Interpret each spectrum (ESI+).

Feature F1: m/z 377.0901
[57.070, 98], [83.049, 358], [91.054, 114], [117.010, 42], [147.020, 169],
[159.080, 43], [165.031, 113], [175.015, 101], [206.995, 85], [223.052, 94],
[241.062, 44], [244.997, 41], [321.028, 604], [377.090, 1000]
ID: Reads as metal adduct ion. Confidence 0.66. tR 3.5 min.

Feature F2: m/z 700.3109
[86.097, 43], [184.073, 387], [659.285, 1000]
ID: Candidate ion formulas, none certain: C40H46NO10+ (score 0.30, explains 62%). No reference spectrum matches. tR 2.5 min.

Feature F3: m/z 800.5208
[86.097, 164] "C5H12N+", [125.000, 99], [184.073, 1000], [206.805, 145]
ID: Best ion formula, uncertain: C44H76NNaO8P+. Class: Glycerophospholipids. Confidence 0.81. tR 6.5 min.

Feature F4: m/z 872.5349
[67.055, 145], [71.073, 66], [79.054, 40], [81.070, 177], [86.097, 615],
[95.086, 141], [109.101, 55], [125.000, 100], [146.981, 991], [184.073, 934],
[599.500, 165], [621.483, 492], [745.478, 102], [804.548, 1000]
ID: Fragments with one fitting formula: 109.101 C8H13+, 95.086 C7H11+, 86.097 C5H12N+, 81.070 C6H9+, 67.055 C5H7+. No confident formula. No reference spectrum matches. tR 9.0 min.

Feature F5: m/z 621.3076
[57.071, 350] "C4H9+", [83.050, 132] "C5H7O+", [117.010, 597], [147.116, 247] "C11H15+", [223.051, 659] "C11H12O3P+",
[271.204, 185], [279.113, 296] "C8H25O6P2+", [321.027, 163], [335.176, 199], [377.090, 130],
[453.122, 212] "C21H27O7P2+", [509.184, 492] "C25H35O7P2+", [565.246, 452] "C29H43O7P2+ (C4H8 lost)", [621.309, 1000] "precursor"
ID: Ion C33H51O7P2+, likely [M+H]+ of C33H50O7P2; structure open. Confidence 0.70. tR 4.4 min.
Ranked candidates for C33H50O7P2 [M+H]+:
- 0.38 CC(C)(C)c1ccc(OP2OCC3(CO2)COP(=O)(Oc2ccc(C(C)(C)C)cc2C(C)(C)C)OC3)c(C(C)(C)C)c1
- 0.05 CC(C)(C)c1ccc(OP2(=O)OCC3(CO2)COP(=O)(c2ccc(C(C)(C)C)cc2C(C)(C)C)OC3)c(C(C)(C)C)c1 (in silico)
- 0.57 not listed

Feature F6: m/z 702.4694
[86.097, 142] "C5H12N+", [124.999, 112] "C2H6O4P+", [184.073, 1000] "C5H15NO4P+", [207.984, 50], [208.007, 40],
[666.597, 71], [702.461, 165]
ID: Best ion formula, uncertain: C37H69NO9P+. tR 3.2 min.

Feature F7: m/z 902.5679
[67.055, 90] "C5H7+", [79.055, 50] "C6H7+", [81.070, 182] "C6H9+", [83.086, 51] "C6H11+", [86.097, 60],
[91.055, 63] "C7H7+", [95.086, 214] "C7H11+", [109.102, 63] "C8H13+", [146.981, 86], [339.288, 95],
[599.503, 51] "C39H67O4+", [621.484, 63] "C34H70O7P+", [625.519, 1000], [720.114, 66]
ID: Ion C47H85NO13P+, likely [M+NH4]+ of C47H81O13P; structure open. Class: Glycerophospholipids. Confidence 0.90. tR 9.0 min.

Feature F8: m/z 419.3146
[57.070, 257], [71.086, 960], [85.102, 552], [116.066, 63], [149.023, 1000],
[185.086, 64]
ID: Candidate ion formulas, none certain: C26H43O4+ (score 0.89, explains 87%). If right, neutral C26H42O4, [M+H]+. Assuming C26H43O4+: fragment formulas: 149.023 C8H5O3+, 85.102 C6H13+, 71.086 C5H11+, 57.070 C4H9+. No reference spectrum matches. tR 4.3 min.

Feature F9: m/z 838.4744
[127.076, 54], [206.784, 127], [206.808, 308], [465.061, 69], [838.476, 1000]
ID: Best ion formula, uncertain: C48H69KN3O7+. This ion alone may not settle the call. tR 4.7 min.

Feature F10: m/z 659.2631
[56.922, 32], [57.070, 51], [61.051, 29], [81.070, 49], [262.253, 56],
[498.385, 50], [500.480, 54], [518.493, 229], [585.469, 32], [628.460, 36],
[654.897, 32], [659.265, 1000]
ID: Fragments with one fitting formula: 81.070 C6H9+, 57.070 C4H9+. No confident formula. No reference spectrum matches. tR 8.8 min.

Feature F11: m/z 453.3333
[110.091, 41], [187.036, 1000] "C9H8NaO3+", [206.977, 115], [207.000, 146], [339.684, 41],
[448.757, 43], [453.334, 943] "precursor"
ID: Ion C28H46NaO3+, likely [M+Na]+ of C28H46O3; structure open. This ion alone may not settle the call. Confidence 0.71. tR 6.4 min.

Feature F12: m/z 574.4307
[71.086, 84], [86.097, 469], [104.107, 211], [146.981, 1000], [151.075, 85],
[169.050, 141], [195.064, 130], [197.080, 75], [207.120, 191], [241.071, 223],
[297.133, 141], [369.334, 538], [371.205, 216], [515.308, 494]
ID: Fragments with one fitting formula: 104.107 C5H14NO+, 86.097 C5H12N+, 71.086 C5H11+. Often a marker: 104.107 (choline), 86.097 (leucine or isoleucine immonium); isomers are possible. No confident formula. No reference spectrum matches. tR 3.3 min.

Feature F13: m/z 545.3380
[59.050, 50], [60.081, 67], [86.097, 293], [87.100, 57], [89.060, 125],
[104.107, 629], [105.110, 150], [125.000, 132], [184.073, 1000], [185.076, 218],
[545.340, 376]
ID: Fragments with one fitting formula: 104.107 C5H14NO+, 89.060 C4H9O2+, 86.097 C5H12N+, 60.081 C3H10N+, 59.050 C3H7O+. Often a marker: 104.107 (choline); isomers are possible. No confident formula. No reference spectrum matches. tR 0.9 min.

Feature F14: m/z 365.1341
[57.070, 35] "C4H9+", [71.086, 79] "C5H11+", [85.101, 75] "C6H13+", [89.060, 273], [126.009, 22],
[133.064, 48], [133.085, 143], [202.865, 19], [239.147, 124], [365.135, 1000] "precursor"
ID: [M+Na]+ of C20H22O5; a weak lead is Di(propylene glycol) dibenzoate, CC(COCC(C)OC(=O)c1ccccc1)OC(=O)c1ccccc1 or something close to it. This ion alone may not settle the call. Confidence 0.60. tR 1.0 min.

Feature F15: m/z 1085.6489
[86.097, 145] "C5H12N+", [104.107, 1000] "C5H14NO+", [146.981, 162], [483.247, 249], [507.247, 265],
[542.320, 281], [566.319, 271], [1085.651, 295] "precursor"
ID: Best ion formula, uncertain: C54H100N2NaO14P2+. Confidence 0.64. tR 1.3 min.

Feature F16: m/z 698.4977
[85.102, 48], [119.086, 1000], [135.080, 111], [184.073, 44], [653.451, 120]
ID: Candidate ion formulas, none certain: C42H68NO7+ (score 0.69, explains 84%). If right, neutral C42H67NO7, [M+H]+. Assuming C42H68NO7+: assigned ions: 135.080 C9H11O+, 119.086 C9H11+, 85.102 C6H13+. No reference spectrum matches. tR 6.4 min.

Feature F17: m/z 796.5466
[86.097, 198] "C5H12N+", [125.000, 63] "C2H6O4P+", [184.073, 1000] "C5H15NO4P+", [208.797, 130]
ID: Ion C44H79NO9P+, likely [M+H]+ of C44H78NO9P; structure open. Class: Glycerophospholipids. Confidence 0.78. tR 7.5 min.

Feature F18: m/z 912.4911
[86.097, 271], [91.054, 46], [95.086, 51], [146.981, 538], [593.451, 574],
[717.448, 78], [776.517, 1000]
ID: Fragments with one fitting formula: 95.086 C7H11+, 86.097 C5H12N+. Often a marker: 86.097 (leucine or isoleucine immonium); isomers are possible. No confident formula. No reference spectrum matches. tR 8.1 min.

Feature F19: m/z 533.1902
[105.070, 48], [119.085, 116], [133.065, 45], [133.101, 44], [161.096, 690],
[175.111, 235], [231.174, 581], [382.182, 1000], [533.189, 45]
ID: Fragments with one fitting formula: 119.085 C9H11+. Candidate ion formulas, none certain: C29H29N2O8+ (score 0.24, explains 84%). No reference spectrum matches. tR 1.5 min.

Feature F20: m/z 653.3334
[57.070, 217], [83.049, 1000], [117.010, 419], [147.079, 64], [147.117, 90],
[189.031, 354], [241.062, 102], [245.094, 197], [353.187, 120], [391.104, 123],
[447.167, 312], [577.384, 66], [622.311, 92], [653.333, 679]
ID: Fragments with one fitting formula: 147.117 C11H15+, 83.049 C5H7O+, 57.070 C4H9+. No confident formula. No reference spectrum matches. tR 4.0 min.

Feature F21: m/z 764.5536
[86.097, 273] "C5H12N+", [125.000, 57] "C2H6O4P+", [184.073, 1000] "C5H15NO4P+", [207.986, 113], [764.546, 166]
ID: Likely the lipid PC O-36:6 (C44H78NO7P, [M+H]+). Confidence 0.89. tR 8.3 min.

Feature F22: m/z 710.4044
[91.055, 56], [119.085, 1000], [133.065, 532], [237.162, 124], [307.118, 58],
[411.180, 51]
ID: Fragments with one fitting formula: 119.085 C9H11+, 91.055 C7H7+. No confident formula. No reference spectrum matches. tR 2.9 min.

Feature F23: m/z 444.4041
[56.969, 54], [57.070, 70] "C4H9+", [98.097, 203] "C6H12N+", [156.139, 102] "C9H18NO+", [174.148, 592] "C9H20NO2+",
[307.817, 72], [311.294, 317] "C20H39O2+", [392.028, 71], [427.306, 64], [444.403, 1000] "precursor"
ID: Best ion formula, uncertain: C26H54NO4+. Confidence 0.71. tR 3.1 min.

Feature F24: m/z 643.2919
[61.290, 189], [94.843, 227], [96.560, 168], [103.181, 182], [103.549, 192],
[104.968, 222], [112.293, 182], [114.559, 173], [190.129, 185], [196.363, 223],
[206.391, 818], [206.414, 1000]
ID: The ion is C33H50NaO7P2+. This ion alone may not settle the call. tR 5.5 min.

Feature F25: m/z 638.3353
[57.070, 136] "C4H9+", [147.117, 75] "C11H15+", [159.081, 90] "C11H11O+", [223.051, 751] "C11H12O3P+", [241.061, 91],
[271.205, 104] "C19H27O+", [279.114, 366] "C15H20O3P+", [321.028, 78] "C11H15O7P2+", [453.119, 111], [497.894, 74],
[509.181, 391], [565.250, 77] "C29H43O7P2+ (C4H11N lost)", [582.248, 78], [621.309, 1000] "C33H51O7P2+ (NH3 lost)"
ID: [M+NH4]+ of C33H50O7P2; best candidate, uncertain: CC(C)(C)c1ccc(OP2OCC3(CO2)COP(=O)(Oc2ccc(C(C)(C)C)cc2C(C)(C)C)OC3)c(C(C)(C)C)c1. Confidence 0.53. tR 8.9 min.
Ranked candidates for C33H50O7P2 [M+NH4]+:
- 0.53 CC(C)(C)c1ccc(OP2OCC3(CO2)COP(=O)(Oc2ccc(C(C)(C)C)cc2C(C)(C)C)OC3)c(C(C)(C)C)c1
- 0.47 not listed

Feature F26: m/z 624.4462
[62.919, 41], [165.091, 1000] "C10H13O2+", [208.252, 260], [215.143, 52] "C15H19O+", [234.911, 54],
[431.387, 426]
ID: Best ion formula, uncertain: C35H62NO8+. Confidence 0.72. tR 5.1 min.

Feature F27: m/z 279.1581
[67.055, 42] "C5H7+", [81.070, 82] "C6H9+", [149.023, 1000] "C8H5O3+", [206.824, 41], [206.848, 125],
[219.056, 230]
ID: Ion C16H23O4+, likely [M+H]+ of C16H22O4; structure open. Class: Benzene and substituted derivatives. Confidence 0.96. tR 8.4 min.
Ranked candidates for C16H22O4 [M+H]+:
- 0.30 Dibutyl phthalate, CCCCOC(=O)c1ccccc1C(=O)OCCCC
- 0.06 Diisobutyl phthalate, CC(C)COC(=O)c1ccccc1C(=O)OCC(C)C
- 0.64 not listed

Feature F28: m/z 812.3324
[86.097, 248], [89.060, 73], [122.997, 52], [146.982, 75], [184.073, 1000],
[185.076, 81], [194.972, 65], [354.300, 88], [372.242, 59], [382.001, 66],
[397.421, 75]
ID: Fragments with one fitting formula: 89.060 C4H9O2+, 86.097 C5H12N+. No confident formula. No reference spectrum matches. tR 8.7 min.

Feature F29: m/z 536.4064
[86.097, 439] "C5H12N+", [104.107, 667] "C5H14NO+", [125.000, 116] "C2H6O4P+", [181.026, 114] "C5H10O5P+", [184.073, 286] "C5H15NO4P+",
[186.111, 69], [207.070, 156], [207.094, 244], [530.894, 59], [536.406, 1000] "precursor"
ID: Tentatively the lipid LPC O-20:1 (C28H58NO6P, [M+H]+). Confidence 0.54. tR 4.2 min.

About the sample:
Sample origin: Homo sapiens
MS platform: Q-Exactive HF
Treatment: before mindfulness training (control)
Time: before training
Project: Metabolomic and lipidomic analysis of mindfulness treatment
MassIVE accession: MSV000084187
